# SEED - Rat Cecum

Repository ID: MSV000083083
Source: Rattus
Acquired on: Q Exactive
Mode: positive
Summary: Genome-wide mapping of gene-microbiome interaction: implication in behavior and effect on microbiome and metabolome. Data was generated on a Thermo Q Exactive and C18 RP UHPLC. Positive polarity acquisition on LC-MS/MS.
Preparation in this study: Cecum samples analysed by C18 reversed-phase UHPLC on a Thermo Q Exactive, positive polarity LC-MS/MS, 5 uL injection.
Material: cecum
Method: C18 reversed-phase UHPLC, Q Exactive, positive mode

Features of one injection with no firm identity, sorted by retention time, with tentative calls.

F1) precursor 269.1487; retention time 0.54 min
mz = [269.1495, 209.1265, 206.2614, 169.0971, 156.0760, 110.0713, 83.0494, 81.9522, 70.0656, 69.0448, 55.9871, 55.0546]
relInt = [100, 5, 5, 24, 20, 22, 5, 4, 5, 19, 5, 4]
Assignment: Tentative composition C13H21N2O4+. Another ion of the same compound would help confirm this.

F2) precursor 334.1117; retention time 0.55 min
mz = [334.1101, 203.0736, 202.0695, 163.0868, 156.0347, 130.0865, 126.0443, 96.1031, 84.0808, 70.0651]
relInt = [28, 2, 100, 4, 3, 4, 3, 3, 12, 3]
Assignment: [M+Na]+ of C12H17N5O5; a weak lead is N2,N2-Dimethylguanosine, CN(C)c1nc2c(ncn2C2OC(CO)C(O)C2O)c(=O)[nH]1 or something close to it. Class: Purine nucleosides. Confidence 0.53.
Assigned peaks: 334.1101 = precursor; 202.0695 = C7H9N5NaO+; 163.0868 = C9H11N2O+; 84.0808 = C5H10N+
Possible structures for C12H17N5O5 [M+Na]+ (probability): 37% N2,N2-Dimethylguanosine, CN(C)c1nc2c(ncn2C2OC(CO)C(O)C2O)c(=O)[nH]1; 63% not listed

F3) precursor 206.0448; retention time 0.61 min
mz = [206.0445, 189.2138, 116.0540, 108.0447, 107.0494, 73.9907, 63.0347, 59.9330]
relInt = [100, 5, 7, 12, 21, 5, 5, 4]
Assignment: Ion formula C10H8NO4+; adduct and structure open. This scan alone may not settle the call. Confidence 0.91.
Assigned peaks: 206.0445 = precursor; 108.0447 = C6H6NO+ (C4H2O3 lost); 107.0494 = C7H7O+ (C3HNO3 lost)
